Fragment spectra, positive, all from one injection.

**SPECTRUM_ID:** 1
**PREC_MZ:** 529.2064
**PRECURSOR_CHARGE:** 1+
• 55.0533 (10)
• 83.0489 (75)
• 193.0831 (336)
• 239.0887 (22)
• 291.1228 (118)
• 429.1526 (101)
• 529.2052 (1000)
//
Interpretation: Likely Neohelmanthicin A, CC=C(C)C(=O)OC(c1cc(OC)c2c(c1)OCO2)C(C)OC(=O)C(C)(O)C(C)OC(=O)C(C)=CC (C26H34O10, [M+Na]+). Retention time: 3.3 min.
Peak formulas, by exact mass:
- 83.0489 = C5H7O+
- 193.0831 = C9H14NaO3+
- 239.0887 = C10H16NaO5+
- 291.1228 = C16H19O5+
- 529.2052 = precursor
Chance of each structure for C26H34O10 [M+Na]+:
- 0.73 Neohelmanthicin A, CC=C(C)C(=O)OC(c1cc(OC)c2c(c1)OCO2)C(C)OC(=O)C(C)(O)C(C)OC(=O)C(C)=CC
- 0.03 CC=C(C)C(=O)OC(c1cc(OC)c2c(c1)OCO2)C(C)OC(=O)C(C)(OC(=O)C(C)=CC)C(C)O
- 0.24 none of these

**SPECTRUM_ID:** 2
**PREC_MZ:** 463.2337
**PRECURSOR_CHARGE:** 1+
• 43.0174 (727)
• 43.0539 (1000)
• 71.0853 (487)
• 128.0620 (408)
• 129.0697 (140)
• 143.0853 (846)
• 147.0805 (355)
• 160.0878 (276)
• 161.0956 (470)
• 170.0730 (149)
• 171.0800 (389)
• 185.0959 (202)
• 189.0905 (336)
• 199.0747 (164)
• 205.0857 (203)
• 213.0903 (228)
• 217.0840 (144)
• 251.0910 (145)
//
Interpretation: Tentative composition C25H35O8+. This scan alone may not settle the call. Retention time: 3.6 min.
Peak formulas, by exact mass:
- 43.0174 = C2H3O+
- 43.0539 = C3H7+
- 71.0853 = C5H11+
- 128.0620 = C10H8+•
- 129.0697 = C10H9+
- 143.0853 = C11H11+
- 147.0805 = C10H11O+
- 160.0878 = C11H12O+•
- 161.0956 = C11H13O+
- 170.0730 = C12H10O+•
- 171.0800 = C12H11O+
- 185.0959 = C13H13O+
- 189.0905 = C12H13O2+
- 199.0747 = C13H11O2+
- 205.0857 = C12H13O3+
- 213.0903 = C14H13O2+
- 251.0910 = C13H15O5+

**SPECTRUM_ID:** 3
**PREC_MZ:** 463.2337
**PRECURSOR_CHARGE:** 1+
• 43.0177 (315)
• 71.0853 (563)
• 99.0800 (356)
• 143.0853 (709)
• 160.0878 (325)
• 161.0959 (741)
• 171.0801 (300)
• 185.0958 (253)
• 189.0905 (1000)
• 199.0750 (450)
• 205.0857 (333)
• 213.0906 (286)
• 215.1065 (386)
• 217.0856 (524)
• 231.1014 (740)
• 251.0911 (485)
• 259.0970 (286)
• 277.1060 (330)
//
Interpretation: Tentative composition C25H35O8+. This scan alone may not settle the call. Retention time: 3.5 min.
Peak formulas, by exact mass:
- 43.0177 = C2H3O+
- 71.0853 = C5H11+
- 99.0800 = C6H11O+
- 143.0853 = C11H11+
- 160.0878 = C11H12O+•
- 161.0959 = C11H13O+
- 171.0801 = C12H11O+
- 185.0958 = C13H13O+
- 189.0905 = C12H13O2+
- 199.0750 = C13H11O2+
- 205.0857 = C12H13O3+
- 213.0906 = C14H13O2+
- 215.1065 = C14H15O2+
- 217.0856 = C13H13O3+
- 231.1014 = C14H15O3+
- 251.0911 = C13H15O5+
- 259.0970 = C15H15O4+
- 277.1060 = C15H17O5+

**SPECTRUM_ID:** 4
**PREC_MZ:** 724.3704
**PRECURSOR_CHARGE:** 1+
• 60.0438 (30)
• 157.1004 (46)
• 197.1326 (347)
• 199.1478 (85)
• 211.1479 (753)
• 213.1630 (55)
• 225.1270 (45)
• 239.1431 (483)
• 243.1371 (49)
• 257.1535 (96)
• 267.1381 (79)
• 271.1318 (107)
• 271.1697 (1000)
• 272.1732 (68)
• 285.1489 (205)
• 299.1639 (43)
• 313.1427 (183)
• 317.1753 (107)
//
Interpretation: Ranked ion formulas (unconfirmed): C40H54NO11+ (96% of fragment height); C33H58NO16+ (96% of fragment height). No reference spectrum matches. Retention time: 3.6 min.

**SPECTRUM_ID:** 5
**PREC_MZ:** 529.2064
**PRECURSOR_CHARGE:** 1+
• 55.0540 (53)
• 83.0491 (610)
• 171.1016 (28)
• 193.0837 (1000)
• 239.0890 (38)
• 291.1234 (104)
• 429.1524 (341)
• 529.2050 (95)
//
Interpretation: Likely Neohelmanthicin A, CC=C(C)C(=O)OC(c1cc(OC)c2c(c1)OCO2)C(C)OC(=O)C(C)(O)C(C)OC(=O)C(C)=CC (C26H34O10, [M+Na]+). Likely class: Benzodioxoles. Retention time: 3.3 min.
Peak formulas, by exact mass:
- 55.0540 = C4H7+
- 83.0491 = C5H7O+
- 193.0837 = C9H14NaO3+
- 291.1234 = C16H19O5+
- 529.2050 = precursor
Chance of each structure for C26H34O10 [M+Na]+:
- 0.73 Neohelmanthicin A, CC=C(C)C(=O)OC(c1cc(OC)c2c(c1)OCO2)C(C)OC(=O)C(C)(O)C(C)OC(=O)C(C)=CC
- 0.03 CC=C(C)C(=O)OC(c1cc(OC)c2c(c1)OCO2)C(C)OC(=O)C(C)(OC(=O)C(C)=CC)C(C)O
- 0.24 none of these

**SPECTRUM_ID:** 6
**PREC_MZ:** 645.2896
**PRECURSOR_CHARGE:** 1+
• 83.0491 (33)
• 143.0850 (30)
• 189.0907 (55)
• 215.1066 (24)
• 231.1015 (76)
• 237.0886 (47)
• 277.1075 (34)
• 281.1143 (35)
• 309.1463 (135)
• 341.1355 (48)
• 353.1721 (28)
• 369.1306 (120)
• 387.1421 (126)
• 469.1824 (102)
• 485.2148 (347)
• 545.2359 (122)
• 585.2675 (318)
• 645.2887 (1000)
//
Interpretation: Likely formula C32H46O12 ([M+Na]+, ion C32H46NaO12+). Likely class: Carboxylic acids and derivatives. Retention time: 3.6 min.
Peak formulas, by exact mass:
- 83.0491 = C5H7O+
- 143.0850 = C11H11+
- 189.0907 = C12H13O2+
- 215.1066 = C14H15O2+
- 231.1015 = C14H15O3+
- 237.0886 = C14H14NaO2+
- 277.1075 = C15H17O5+
- 281.1143 = C16H18NaO3+
- 341.1355 = C18H22NaO5+
- 469.1824 = C24H30NaO8+
- 645.2887 = precursor
Chance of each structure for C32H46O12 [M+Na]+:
- 0.43 thapsigargicin, CC=C(C)C(=O)OC1C(C)=C2C(C1OC(=O)CCCCC)C(C)(OC(C)=O)CC(OC(=O)CCC)C1(O)C2OC(=O)C1(C)O
- 0.08 CC=C(C)C(=O)OC1C(C)=C2C(C1OC(=O)CCCCCCC)C(C)(OC(C)=O)CC(OC(C)=O)C1(O)C2OC(=O)C1(C)O
- 0.05 CC=C(C)C(=O)OC1C(C)=C2C(C1OC(=O)CCCC)C(C)(OC(C)=O)CC(OC(=O)C(C)CC)C1(O)C2OC(=O)C1(C)O
- 0.44 none of these

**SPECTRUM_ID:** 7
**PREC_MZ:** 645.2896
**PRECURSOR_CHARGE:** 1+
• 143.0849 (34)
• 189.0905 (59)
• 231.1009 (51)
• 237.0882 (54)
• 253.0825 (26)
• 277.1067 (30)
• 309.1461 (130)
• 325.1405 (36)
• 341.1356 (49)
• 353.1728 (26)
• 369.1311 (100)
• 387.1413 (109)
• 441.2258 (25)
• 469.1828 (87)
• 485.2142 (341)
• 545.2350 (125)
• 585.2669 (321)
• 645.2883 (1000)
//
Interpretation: Likely formula C32H46O12 ([M+Na]+, ion C32H46NaO12+). Likely class: Carboxylic acids and derivatives. Retention time: 3.5 min.
Peak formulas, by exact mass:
- 143.0849 = C11H11+
- 189.0905 = C12H13O2+
- 231.1009 = C14H15O3+
- 237.0882 = C14H14NaO2+
- 253.0825 = C14H14NaO3+
- 277.1067 = C15H17O5+
- 325.1405 = C18H22NaO4+
- 469.1828 = C24H30NaO8+
- 645.2883 = precursor
Chance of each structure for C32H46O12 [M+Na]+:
- 0.43 thapsigargicin, CC=C(C)C(=O)OC1C(C)=C2C(C1OC(=O)CCCCC)C(C)(OC(C)=O)CC(OC(=O)CCC)C1(O)C2OC(=O)C1(C)O
- 0.08 CC=C(C)C(=O)OC1C(C)=C2C(C1OC(=O)CCCCCCC)C(C)(OC(C)=O)CC(OC(C)=O)C1(O)C2OC(=O)C1(C)O
- 0.05 CC=C(C)C(=O)OC1C(C)=C2C(C1OC(=O)CCCC)C(C)(OC(C)=O)CC(OC(=O)C(C)CC)C1(O)C2OC(=O)C1(C)O
- 0.44 none of these

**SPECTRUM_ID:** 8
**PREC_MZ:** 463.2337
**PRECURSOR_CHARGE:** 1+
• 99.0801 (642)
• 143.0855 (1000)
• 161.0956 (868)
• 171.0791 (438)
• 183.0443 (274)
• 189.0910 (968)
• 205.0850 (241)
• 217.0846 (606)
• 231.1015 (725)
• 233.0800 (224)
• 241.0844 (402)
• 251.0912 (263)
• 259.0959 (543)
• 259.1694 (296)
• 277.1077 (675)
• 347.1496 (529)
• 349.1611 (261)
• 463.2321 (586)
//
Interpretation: Tentative composition C25H35O8+. This scan alone may not settle the call. Retention time: 3.6 min.
Peak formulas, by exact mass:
- 99.0801 = C6H11O+
- 143.0855 = C11H11+
- 161.0956 = C11H13O+
- 171.0791 = C12H11O+
- 183.0443 = C12H7O2+
- 189.0910 = C12H13O2+
- 205.0850 = C12H13O3+
- 217.0846 = C13H13O3+
- 231.1015 = C14H15O3+
- 233.0800 = C13H13O4+
- 241.0844 = C15H13O3+
- 251.0912 = C13H15O5+
- 259.0959 = C15H15O4+
- 259.1694 = C17H23O2+
- 277.1077 = C15H17O5+
- 347.1496 = C19H23O6+
- 463.2321 = precursor

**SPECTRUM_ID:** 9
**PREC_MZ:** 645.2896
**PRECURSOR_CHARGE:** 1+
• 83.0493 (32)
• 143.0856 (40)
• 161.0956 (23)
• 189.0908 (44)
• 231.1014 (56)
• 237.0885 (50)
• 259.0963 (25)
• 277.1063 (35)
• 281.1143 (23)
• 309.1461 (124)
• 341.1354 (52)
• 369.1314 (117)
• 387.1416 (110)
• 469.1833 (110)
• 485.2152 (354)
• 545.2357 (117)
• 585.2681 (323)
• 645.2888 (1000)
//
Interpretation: Likely formula C32H46O12 ([M+Na]+, ion C32H46NaO12+). Likely class: Carboxylic acids and derivatives. Retention time: 3.5 min.
Peak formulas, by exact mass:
- 83.0493 = C5H7O+
- 143.0856 = C11H11+
- 161.0956 = C11H13O+
- 189.0908 = C12H13O2+
- 231.1014 = C14H15O3+
- 237.0885 = C14H14NaO2+
- 259.0963 = C15H15O4+
- 277.1063 = C15H17O5+
- 281.1143 = C16H18NaO3+
- 341.1354 = C18H22NaO5+
- 469.1833 = C24H30NaO8+
- 645.2888 = precursor
Chance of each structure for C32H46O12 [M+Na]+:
- 0.43 thapsigargicin, CC=C(C)C(=O)OC1C(C)=C2C(C1OC(=O)CCCCC)C(C)(OC(C)=O)CC(OC(=O)CCC)C1(O)C2OC(=O)C1(C)O
- 0.08 CC=C(C)C(=O)OC1C(C)=C2C(C1OC(=O)CCCCCCC)C(C)(OC(C)=O)CC(OC(C)=O)C1(O)C2OC(=O)C1(C)O
- 0.05 CC=C(C)C(=O)OC1C(C)=C2C(C1OC(=O)CCCC)C(C)(OC(C)=O)CC(OC(=O)C(C)CC)C1(O)C2OC(=O)C1(C)O
- 0.44 none of these

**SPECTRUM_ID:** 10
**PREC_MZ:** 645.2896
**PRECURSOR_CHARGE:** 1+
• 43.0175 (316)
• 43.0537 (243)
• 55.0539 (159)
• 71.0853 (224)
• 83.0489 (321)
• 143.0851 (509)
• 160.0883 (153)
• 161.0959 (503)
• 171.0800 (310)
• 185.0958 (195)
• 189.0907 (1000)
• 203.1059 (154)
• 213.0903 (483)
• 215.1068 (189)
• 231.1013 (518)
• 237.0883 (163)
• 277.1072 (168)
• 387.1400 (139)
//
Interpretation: Likely formula C32H46O12 ([M+Na]+, ion C32H46NaO12+). This ion alone may not settle the call. Retention time: 3.5 min.
Peak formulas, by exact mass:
- 43.0175 = C2H3O+
- 43.0537 = C3H7+
- 55.0539 = C4H7+
- 71.0853 = C5H11+
- 83.0489 = C5H7O+
- 143.0851 = C11H11+
- 160.0883 = C11H12O+•
- 161.0959 = C11H13O+
- 171.0800 = C12H11O+
- 185.0958 = C13H13O+
- 189.0907 = C12H13O2+
- 203.1059 = C13H15O2+
- 213.0903 = C14H13O2+
- 215.1068 = C14H15O2+
- 231.1013 = C14H15O3+
- 237.0883 = C14H14NaO2+
- 277.1072 = C15H17O5+
- 387.1400 = C19H24NaO7+

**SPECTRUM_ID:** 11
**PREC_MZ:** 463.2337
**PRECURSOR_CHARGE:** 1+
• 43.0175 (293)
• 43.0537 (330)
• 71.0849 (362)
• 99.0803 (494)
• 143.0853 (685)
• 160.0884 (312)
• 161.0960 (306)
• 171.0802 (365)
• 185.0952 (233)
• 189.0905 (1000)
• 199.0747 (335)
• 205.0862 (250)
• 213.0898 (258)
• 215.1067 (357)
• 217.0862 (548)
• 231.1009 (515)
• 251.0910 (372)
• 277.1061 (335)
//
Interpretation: Tentative composition C25H35O8+. This scan alone may not settle the call. Retention time: 3.6 min.
Peak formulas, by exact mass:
- 43.0175 = C2H3O+
- 43.0537 = C3H7+
- 71.0849 = C5H11+
- 99.0803 = C6H11O+
- 143.0853 = C11H11+
- 160.0884 = C11H12O+•
- 161.0960 = C11H13O+
- 171.0802 = C12H11O+
- 185.0952 = C13H13O+
- 189.0905 = C12H13O2+
- 199.0747 = C13H11O2+
- 205.0862 = C12H13O3+
- 213.0898 = C14H13O2+
- 215.1067 = C14H15O2+
- 217.0862 = C13H13O3+
- 231.1009 = C14H15O3+
- 251.0910 = C13H15O5+
- 277.1061 = C15H17O5+

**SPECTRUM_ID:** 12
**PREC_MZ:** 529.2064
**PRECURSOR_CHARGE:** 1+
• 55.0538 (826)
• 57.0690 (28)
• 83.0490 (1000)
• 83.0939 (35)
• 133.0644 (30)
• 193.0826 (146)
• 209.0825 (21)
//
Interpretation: Tentatively Neohelmanthicin A, CC=C(C)C(=O)OC(c1cc(OC)c2c(c1)OCO2)C(C)OC(=O)C(C)(O)C(C)OC(=O)C(C)=CC (C26H34O10, [M+Na]+). Retention time: 3.4 min.
Peak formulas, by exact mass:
- 55.0538 = C4H7+
- 83.0490 = C5H7O+
- 193.0826 = C9H14NaO3+
Chance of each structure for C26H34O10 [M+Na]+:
- 0.60 Neohelmanthicin A, CC=C(C)C(=O)OC(c1cc(OC)c2c(c1)OCO2)C(C)OC(=O)C(C)(O)C(C)OC(=O)C(C)=CC
- 0.40 none of these

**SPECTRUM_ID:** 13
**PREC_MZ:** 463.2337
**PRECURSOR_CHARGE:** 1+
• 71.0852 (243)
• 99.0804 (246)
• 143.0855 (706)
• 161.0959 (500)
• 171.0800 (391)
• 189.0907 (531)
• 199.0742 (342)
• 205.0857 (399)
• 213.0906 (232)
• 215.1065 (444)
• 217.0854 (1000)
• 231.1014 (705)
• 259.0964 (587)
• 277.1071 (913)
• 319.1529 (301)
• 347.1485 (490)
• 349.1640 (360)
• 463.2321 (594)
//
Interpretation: Tentative composition C25H35O8+. This scan alone may not settle the call. Retention time: 3.6 min.
Peak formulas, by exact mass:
- 71.0852 = C5H11+
- 99.0804 = C6H11O+
- 143.0855 = C11H11+
- 161.0959 = C11H13O+
- 171.0800 = C12H11O+
- 189.0907 = C12H13O2+
- 199.0742 = C13H11O2+
- 205.0857 = C12H13O3+
- 213.0906 = C14H13O2+
- 215.1065 = C14H15O2+
- 217.0854 = C13H13O3+
- 231.1014 = C14H15O3+
- 259.0964 = C15H15O4+
- 277.1071 = C15H17O5+
- 319.1529 = C18H23O5+
- 347.1485 = C19H23O6+
- 349.1640 = C19H25O6+
- 463.2321 = precursor

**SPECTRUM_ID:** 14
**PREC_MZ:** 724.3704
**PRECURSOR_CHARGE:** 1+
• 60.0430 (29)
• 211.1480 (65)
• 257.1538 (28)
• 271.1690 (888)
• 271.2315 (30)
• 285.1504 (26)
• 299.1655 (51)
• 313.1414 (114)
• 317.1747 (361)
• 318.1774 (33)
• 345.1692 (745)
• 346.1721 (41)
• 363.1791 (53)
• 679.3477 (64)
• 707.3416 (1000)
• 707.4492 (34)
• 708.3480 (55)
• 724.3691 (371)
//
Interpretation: Precursor loses NH3 to 707.3416. Ranked ion formulas (unconfirmed): C40H54NO11+ (89% of fragment height). Top candidate: [M+NH4]+ of C40H50O11. Under C40H54NO11+: fragment formulas: 707.3416 C40H51O11+, 679.3477 C39H51O10+, 363.1791 C20H27O6+, 345.1692 C20H25O5+, 317.1747 C19H25O4+, 313.1414 C19H21O4+, 271.1690 C18H23O2+, 211.1480 C16H19+. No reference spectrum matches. Retention time: 3.6 min.

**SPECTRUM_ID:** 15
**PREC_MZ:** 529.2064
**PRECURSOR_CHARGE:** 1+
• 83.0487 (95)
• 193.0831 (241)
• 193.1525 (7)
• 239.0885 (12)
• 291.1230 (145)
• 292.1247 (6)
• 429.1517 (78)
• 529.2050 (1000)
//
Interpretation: Likely Neohelmanthicin A, CC=C(C)C(=O)OC(c1cc(OC)c2c(c1)OCO2)C(C)OC(=O)C(C)(O)C(C)OC(=O)C(C)=CC (C26H34O10, [M+Na]+). Likely class: Benzodioxoles. Retention time: 3.3 min.
Peak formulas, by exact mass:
- 83.0487 = C5H7O+
- 193.0831 = C9H14NaO3+
- 239.0885 = C10H16NaO5+
- 291.1230 = C16H19O5+
- 529.2050 = precursor
Chance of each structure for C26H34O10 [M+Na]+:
- 0.72 Neohelmanthicin A, CC=C(C)C(=O)OC(c1cc(OC)c2c(c1)OCO2)C(C)OC(=O)C(C)(O)C(C)OC(=O)C(C)=CC
- 0.03 CC=C(C)C(=O)OC(c1cc(OC)c2c(c1)OCO2)C(C)OC(=O)C(C)(OC(=O)C(C)=CC)C(C)O
- 0.25 none of these

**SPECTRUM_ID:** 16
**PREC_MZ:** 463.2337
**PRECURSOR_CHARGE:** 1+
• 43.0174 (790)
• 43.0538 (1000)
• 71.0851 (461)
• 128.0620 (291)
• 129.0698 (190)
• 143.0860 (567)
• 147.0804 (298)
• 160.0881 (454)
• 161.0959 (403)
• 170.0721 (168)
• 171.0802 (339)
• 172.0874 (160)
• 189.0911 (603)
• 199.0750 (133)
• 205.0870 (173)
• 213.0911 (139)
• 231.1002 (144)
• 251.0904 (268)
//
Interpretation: Tentative composition C25H35O8+. This scan alone may not settle the call. Retention time: 3.5 min.
Peak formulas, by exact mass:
- 43.0174 = C2H3O+
- 43.0538 = C3H7+
- 71.0851 = C5H11+
- 128.0620 = C10H8+•
- 129.0698 = C10H9+
- 143.0860 = C11H11+
- 147.0804 = C10H11O+
- 160.0881 = C11H12O+•
- 161.0959 = C11H13O+
- 170.0721 = C12H10O+•
- 171.0802 = C12H11O+
- 172.0874 = C12H12O+•
- 189.0911 = C12H13O2+
- 199.0750 = C13H11O2+
- 213.0911 = C14H13O2+
- 231.1002 = C14H15O3+
- 251.0904 = C13H15O5+

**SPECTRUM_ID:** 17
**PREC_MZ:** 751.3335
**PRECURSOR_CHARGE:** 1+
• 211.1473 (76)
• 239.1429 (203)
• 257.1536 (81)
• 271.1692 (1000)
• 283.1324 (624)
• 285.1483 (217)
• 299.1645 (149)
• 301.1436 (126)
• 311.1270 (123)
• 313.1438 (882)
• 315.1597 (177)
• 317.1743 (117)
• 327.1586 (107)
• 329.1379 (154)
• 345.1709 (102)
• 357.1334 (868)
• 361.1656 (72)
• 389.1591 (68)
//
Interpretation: Ranked ion formulas (unconfirmed): C41H51O13+ (97% of fragment height); C34H55O18+ (97% of fragment height). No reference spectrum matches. Retention time: 3.5 min.

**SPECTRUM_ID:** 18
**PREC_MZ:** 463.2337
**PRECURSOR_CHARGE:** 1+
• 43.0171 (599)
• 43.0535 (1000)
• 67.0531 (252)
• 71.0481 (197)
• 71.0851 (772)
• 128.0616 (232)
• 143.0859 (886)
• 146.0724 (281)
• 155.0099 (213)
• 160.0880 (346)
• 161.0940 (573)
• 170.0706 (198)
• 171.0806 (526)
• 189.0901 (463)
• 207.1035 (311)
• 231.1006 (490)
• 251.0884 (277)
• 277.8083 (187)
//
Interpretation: Tentative composition C25H35O8+. This scan alone may not settle the call. Retention time: 3.6 min.
Peak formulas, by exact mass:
- 43.0171 = C2H3O+
- 43.0535 = C3H7+
- 67.0531 = C5H7+
- 71.0481 = C4H7O+
- 71.0851 = C5H11+
- 128.0616 = C10H8+•
- 143.0859 = C11H11+
- 146.0724 = C10H10O+•
- 160.0880 = C11H12O+•
- 171.0806 = C12H11O+
- 189.0901 = C12H13O2+
- 231.1006 = C14H15O3+

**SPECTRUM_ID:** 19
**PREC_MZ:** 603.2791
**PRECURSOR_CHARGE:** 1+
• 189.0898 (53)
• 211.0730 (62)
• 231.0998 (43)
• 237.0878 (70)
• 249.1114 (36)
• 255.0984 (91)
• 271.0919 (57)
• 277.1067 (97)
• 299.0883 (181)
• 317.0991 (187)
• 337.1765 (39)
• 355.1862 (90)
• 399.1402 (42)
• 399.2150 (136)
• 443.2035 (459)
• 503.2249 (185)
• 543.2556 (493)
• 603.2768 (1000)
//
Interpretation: Tentatively CC=C(C)C(=O)OC1C(C)=C2C(C1OC(=O)CCCCCCC)C(C)(OC(C)=O)CC(O)C1(O)C2OC(=O)C1(C)O (C30H44O11, [M+Na]+). Likely class: Carboxylic acids and derivatives. Retention time: 3.4 min.
Peak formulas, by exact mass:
- 189.0898 = C12H13O2+
- 211.0730 = C12H12NaO2+
- 237.0878 = C14H14NaO2+
- 249.1114 = C14H17O4+
- 255.0984 = C14H16NaO3+
- 271.0919 = C14H16NaO4+
- 277.1067 = C15H17O5+
- 299.0883 = C15H16NaO5+
- 317.0991 = C15H18NaO6+
- 337.1765 = C20H26NaO3+
- 355.1862 = C20H28NaO4+
- 399.1402 = C20H24NaO7+
- 543.2556 = C28H40NaO9+ (loss of C2H4O2)
- 603.2768 = precursor
Chance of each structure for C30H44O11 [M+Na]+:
- 0.60 CC=C(C)C(=O)OC1C(C)=C2C(C1OC(=O)CCCCCCC)C(C)(OC(C)=O)CC(O)C1(O)C2OC(=O)C1(C)O
- 0.07 CC=C(C)C(=O)OC1C(C)=C2C(C1OC(=O)CCCCCCC)C(C)(OC(C)=O)CC1OC(=O)C(C)(O)C1(O)C2O
- 0.33 none of these

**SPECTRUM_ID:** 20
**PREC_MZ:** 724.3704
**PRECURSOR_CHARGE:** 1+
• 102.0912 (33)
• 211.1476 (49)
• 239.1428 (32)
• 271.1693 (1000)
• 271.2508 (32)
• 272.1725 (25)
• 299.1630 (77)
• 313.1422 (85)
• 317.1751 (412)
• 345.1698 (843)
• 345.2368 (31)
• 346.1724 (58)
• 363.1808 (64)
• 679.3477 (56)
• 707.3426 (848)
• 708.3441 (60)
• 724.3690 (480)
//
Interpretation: Precursor loses NH3 to 707.3426. Ranked ion formulas (unconfirmed): C28H58N3O18+ (94% of fragment height). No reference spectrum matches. Retention time: 3.6 min.

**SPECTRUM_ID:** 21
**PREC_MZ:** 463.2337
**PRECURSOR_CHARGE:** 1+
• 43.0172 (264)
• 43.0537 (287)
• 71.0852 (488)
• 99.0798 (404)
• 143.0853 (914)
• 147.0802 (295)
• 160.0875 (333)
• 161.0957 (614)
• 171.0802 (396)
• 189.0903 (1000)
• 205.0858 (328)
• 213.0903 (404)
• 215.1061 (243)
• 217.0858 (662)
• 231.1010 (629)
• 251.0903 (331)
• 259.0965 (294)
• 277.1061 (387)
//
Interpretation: Tentative composition C25H35O8+. This scan alone may not settle the call. Retention time: 3.5 min.
Peak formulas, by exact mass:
- 43.0172 = C2H3O+
- 43.0537 = C3H7+
- 71.0852 = C5H11+
- 99.0798 = C6H11O+
- 143.0853 = C11H11+
- 147.0802 = C10H11O+
- 160.0875 = C11H12O+•
- 161.0957 = C11H13O+
- 171.0802 = C12H11O+
- 189.0903 = C12H13O2+
- 205.0858 = C12H13O3+
- 213.0903 = C14H13O2+
- 215.1061 = C14H15O2+
- 217.0858 = C13H13O3+
- 231.1010 = C14H15O3+
- 251.0903 = C13H15O5+
- 259.0965 = C15H15O4+
- 277.1061 = C15H17O5+

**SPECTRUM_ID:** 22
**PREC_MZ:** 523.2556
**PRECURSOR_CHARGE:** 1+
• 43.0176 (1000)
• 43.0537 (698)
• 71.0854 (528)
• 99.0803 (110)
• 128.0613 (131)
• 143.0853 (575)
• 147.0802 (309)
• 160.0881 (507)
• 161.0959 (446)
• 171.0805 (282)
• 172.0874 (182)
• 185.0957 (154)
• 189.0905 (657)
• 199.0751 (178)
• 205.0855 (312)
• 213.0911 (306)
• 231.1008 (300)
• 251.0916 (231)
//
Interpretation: Tentative composition C27H39O10+. Retention time: 3.6 min.
Peak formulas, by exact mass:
- 43.0176 = C2H3O+
- 43.0537 = C3H7+
- 71.0854 = C5H11+
- 99.0803 = C6H11O+
- 128.0613 = C10H8+•
- 143.0853 = C11H11+
- 147.0802 = C10H11O+
- 160.0881 = C11H12O+•
- 161.0959 = C11H13O+
- 171.0805 = C12H11O+
- 172.0874 = C12H12O+•
- 185.0957 = C13H13O+
- 189.0905 = C12H13O2+
- 199.0751 = C13H11O2+
- 205.0855 = C12H13O3+
- 213.0911 = C14H13O2+
- 231.1008 = C14H15O3+
- 251.0916 = C13H15O5+

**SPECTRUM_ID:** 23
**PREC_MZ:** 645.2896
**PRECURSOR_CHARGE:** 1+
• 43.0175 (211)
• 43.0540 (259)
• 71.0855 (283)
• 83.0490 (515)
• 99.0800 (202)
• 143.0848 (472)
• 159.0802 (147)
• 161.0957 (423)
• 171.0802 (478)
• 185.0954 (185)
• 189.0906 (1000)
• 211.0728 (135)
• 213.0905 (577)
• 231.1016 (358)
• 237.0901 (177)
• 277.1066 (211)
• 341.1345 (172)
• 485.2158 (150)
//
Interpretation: Likely formula C32H46O12 ([M+Na]+, ion C32H46NaO12+). This ion alone may not settle the call. Retention time: 3.6 min.
Peak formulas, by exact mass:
- 43.0175 = C2H3O+
- 43.0540 = C3H7+
- 71.0855 = C5H11+
- 83.0490 = C5H7O+
- 99.0800 = C6H11O+
- 143.0848 = C11H11+
- 159.0802 = C11H11O+
- 161.0957 = C11H13O+
- 171.0802 = C12H11O+
- 185.0954 = C13H13O+
- 189.0906 = C12H13O2+
- 211.0728 = C12H12NaO2+
- 213.0905 = C14H13O2+
- 231.1016 = C14H15O3+
- 237.0901 = C16H13O2+
- 277.1066 = C15H17O5+
- 341.1345 = C18H22NaO5+

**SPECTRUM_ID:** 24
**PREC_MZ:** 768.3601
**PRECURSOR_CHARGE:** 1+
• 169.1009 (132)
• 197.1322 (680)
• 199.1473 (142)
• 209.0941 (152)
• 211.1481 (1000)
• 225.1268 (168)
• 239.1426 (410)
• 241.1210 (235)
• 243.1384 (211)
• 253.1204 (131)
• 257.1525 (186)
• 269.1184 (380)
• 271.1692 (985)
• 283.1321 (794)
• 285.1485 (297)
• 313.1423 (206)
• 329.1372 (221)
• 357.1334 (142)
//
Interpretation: By mass alone: 169.1009 C13H13+. No formula scored well. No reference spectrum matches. Retention time: 3.4 min.

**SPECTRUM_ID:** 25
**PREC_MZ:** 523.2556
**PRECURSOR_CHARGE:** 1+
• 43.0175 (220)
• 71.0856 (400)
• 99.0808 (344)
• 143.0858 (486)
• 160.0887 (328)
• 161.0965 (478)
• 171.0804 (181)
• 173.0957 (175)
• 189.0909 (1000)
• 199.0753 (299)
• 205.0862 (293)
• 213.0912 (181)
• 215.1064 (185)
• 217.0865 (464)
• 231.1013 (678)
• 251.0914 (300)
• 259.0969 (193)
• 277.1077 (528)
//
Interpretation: Likely formula C27H38O10 ([M+H]+, ion C27H39O10+). Retention time: 3.6 min.
Peak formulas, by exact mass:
- 43.0175 = C2H3O+
- 71.0856 = C5H11+
- 99.0808 = C6H11O+
- 143.0858 = C11H11+
- 160.0887 = C11H12O+•
- 161.0965 = C11H13O+
- 171.0804 = C12H11O+
- 173.0957 = C12H13O+
- 189.0909 = C12H13O2+
- 199.0753 = C13H11O2+
- 205.0862 = C12H13O3+
- 213.0912 = C14H13O2+
- 215.1064 = C14H15O2+
- 217.0865 = C13H13O3+
- 231.1013 = C14H15O3+
- 251.0914 = C13H15O5+
- 259.0969 = C15H15O4+
- 277.1077 = C15H17O5+

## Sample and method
Source: Thapsia garganica
Preparation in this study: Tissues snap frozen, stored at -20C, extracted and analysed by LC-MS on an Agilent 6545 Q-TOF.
Dataset: Thapsia Chemical Defense
